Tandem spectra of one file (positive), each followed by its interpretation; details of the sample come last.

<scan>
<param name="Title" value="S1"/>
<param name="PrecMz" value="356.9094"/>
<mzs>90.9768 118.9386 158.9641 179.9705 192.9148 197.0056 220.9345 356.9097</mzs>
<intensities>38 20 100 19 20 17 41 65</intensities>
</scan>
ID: Likely inorganic or metal-containing ion. This scan alone may not settle the call. RT = 0.1 min Collision energy 21.

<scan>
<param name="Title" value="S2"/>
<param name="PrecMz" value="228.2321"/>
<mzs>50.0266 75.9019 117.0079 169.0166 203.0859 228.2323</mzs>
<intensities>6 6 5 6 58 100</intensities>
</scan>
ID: Ion formula probably C14H30NO+. This scan alone may not settle the call. RT = 0.1 min Collision energy 21.

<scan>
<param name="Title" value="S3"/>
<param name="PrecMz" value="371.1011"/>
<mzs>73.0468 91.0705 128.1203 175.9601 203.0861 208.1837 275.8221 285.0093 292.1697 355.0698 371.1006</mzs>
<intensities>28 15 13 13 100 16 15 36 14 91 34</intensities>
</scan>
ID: Likely siloxane background ion. RT = 0.1 min Collision energy 21.

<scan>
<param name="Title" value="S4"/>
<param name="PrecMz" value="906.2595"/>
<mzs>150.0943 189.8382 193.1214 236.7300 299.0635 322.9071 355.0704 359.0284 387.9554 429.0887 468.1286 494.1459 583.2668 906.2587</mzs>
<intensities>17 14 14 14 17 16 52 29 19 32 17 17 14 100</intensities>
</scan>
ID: Likely siloxane background ion. This scan alone may not settle the call. RT = 0.1 min Collision energy 21.

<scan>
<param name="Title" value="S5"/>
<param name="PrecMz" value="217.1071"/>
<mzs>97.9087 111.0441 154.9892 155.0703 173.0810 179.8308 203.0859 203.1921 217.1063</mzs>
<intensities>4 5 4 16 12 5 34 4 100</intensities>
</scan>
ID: Ion formula probably C10H17O5+. This spectrum alone may not be enough to confirm it. RT = 0.1 min Collision energy 21.

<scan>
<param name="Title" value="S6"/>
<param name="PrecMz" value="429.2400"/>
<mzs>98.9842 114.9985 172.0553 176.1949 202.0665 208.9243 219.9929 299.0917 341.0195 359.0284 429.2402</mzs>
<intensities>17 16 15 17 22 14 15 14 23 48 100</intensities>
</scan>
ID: Likely siloxane background ion. This scan alone may not settle the call. RT = 0.1 min Collision energy 21.

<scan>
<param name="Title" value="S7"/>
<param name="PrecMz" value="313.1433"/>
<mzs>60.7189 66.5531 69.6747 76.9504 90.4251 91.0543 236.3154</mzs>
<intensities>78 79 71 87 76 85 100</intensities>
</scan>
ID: Ion formula probably C19H21O4+. This scan alone may not settle the call. Some main peaks are unassigned, so the spectrum may be mixed. RT = 0.1 min Collision energy 21.

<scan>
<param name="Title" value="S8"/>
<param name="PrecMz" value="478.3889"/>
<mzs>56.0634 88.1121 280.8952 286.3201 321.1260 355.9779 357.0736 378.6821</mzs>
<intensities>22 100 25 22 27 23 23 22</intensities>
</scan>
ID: Ion formula probably C29H52NO4+. Some main peaks are unassigned, so the spectrum may be mixed. RT = 0.0 min Collision energy 21.

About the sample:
Organism or sample type: Homo sapiens; human cytomegalovirus
Acquired on: Thermo Orbitrap Exploris 240
Material: cultured primary fibroblast cells
Strain: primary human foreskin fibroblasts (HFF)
Method: positive mode, reversed phase C18
Time: 72 hours post infection
Treatment: HCMV infection with vehicle (water)
Run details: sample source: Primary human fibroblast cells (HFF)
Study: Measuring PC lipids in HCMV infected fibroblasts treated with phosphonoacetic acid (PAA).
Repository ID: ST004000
